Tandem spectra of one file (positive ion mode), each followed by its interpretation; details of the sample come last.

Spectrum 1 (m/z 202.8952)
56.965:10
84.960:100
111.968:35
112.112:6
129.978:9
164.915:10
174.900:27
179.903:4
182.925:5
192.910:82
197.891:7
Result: Likely inorganic or metal-containing ion. Retention time: 12.0 min.

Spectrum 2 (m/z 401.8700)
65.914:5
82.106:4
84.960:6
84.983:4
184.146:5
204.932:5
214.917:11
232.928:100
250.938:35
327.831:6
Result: Likely inorganic or metal-containing ion. Retention time: 12.0 min.

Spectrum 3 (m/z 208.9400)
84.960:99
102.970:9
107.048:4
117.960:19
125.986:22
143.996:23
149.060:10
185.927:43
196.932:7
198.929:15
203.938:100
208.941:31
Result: Likely inorganic or metal-containing ion. Retention time: 12.1 min.

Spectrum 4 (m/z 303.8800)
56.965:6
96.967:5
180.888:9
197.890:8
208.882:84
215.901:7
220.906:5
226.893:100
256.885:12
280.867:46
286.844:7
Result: Likely inorganic or metal-containing ion. Retention time: 12.1 min.

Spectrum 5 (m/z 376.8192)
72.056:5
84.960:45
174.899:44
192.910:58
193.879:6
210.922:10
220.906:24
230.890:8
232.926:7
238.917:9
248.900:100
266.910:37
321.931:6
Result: Likely inorganic or metal-containing ion. Retention time: 12.1 min.

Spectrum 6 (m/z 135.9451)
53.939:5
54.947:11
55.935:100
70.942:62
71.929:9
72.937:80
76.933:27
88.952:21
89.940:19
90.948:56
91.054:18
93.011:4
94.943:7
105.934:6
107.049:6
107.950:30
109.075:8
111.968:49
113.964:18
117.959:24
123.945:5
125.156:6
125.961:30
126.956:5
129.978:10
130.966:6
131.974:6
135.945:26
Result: Likely inorganic or metal-containing ion. Retention time: 12.1 min.

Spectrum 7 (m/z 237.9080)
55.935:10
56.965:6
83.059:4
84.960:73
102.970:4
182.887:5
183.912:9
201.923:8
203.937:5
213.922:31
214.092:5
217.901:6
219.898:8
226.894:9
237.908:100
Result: Likely inorganic or metal-containing ion. Retention time: 12.1 min.

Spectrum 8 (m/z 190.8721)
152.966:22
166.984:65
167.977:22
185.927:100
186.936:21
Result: Likely inorganic or metal-containing ion. Retention time: 12.1 min.

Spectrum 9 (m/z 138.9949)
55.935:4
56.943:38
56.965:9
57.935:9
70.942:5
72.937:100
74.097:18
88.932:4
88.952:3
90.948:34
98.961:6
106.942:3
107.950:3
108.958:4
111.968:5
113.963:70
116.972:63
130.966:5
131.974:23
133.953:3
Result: Likely inorganic or metal-containing ion. Retention time: 12.1 min.

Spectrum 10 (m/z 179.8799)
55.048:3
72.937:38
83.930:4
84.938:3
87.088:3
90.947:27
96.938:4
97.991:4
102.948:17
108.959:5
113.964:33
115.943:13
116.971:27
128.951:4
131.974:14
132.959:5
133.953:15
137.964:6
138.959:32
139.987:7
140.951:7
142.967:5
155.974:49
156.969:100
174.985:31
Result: Likely inorganic or metal-containing ion. Retention time: 12.2 min.

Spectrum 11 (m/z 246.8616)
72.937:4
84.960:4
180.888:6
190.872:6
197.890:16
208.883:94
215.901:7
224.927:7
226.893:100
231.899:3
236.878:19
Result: Likely inorganic or metal-containing ion. Retention time: 12.2 min.

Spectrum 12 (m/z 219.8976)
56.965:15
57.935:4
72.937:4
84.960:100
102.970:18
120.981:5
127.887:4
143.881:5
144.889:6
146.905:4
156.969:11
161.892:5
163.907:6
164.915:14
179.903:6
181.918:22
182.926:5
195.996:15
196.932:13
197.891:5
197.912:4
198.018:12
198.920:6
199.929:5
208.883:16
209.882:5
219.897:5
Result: Likely inorganic or metal-containing ion. Retention time: 12.2 min.

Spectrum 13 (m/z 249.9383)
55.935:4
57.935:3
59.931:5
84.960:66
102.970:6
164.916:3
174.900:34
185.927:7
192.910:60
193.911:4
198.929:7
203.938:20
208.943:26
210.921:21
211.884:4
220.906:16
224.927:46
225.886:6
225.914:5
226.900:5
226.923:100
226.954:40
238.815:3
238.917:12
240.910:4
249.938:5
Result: Likely inorganic or metal-containing ion. Retention time: 12.2 min.

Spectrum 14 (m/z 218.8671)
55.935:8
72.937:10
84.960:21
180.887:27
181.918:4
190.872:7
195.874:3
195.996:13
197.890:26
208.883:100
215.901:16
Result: Likely inorganic or metal-containing ion. Retention time: 12.2 min.

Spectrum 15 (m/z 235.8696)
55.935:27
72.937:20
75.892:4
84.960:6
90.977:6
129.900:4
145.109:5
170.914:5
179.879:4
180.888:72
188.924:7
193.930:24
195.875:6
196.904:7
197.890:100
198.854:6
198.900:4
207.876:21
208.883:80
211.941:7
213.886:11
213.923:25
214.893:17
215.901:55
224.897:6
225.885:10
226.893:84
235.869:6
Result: Likely inorganic or metal-containing ion. Retention time: 12.2 min.

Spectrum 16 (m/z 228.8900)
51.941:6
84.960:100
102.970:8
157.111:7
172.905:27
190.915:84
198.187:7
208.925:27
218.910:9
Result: Likely inorganic or metal-containing ion. Retention time: 12.2 min.

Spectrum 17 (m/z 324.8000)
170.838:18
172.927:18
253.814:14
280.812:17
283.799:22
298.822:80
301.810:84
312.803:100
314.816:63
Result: Likely inorganic or metal-containing ion. Retention time: 12.3 min.

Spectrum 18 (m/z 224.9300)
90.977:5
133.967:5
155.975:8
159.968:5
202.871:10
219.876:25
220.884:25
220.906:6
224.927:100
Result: Likely inorganic or metal-containing ion. This scan alone may not settle the call. Retention time: 12.3 min.

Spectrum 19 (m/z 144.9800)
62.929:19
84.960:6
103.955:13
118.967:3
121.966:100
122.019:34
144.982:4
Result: Likely inorganic or metal-containing ion. Retention time: 12.3 min.

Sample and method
Organism or sample type: Mus musculus
Mass spectrometer: Q Exactive
Preparation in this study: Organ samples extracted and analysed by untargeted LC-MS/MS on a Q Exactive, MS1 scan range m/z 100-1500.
Sex: female
Dataset: ABX 3D Mouse Plates 22-28
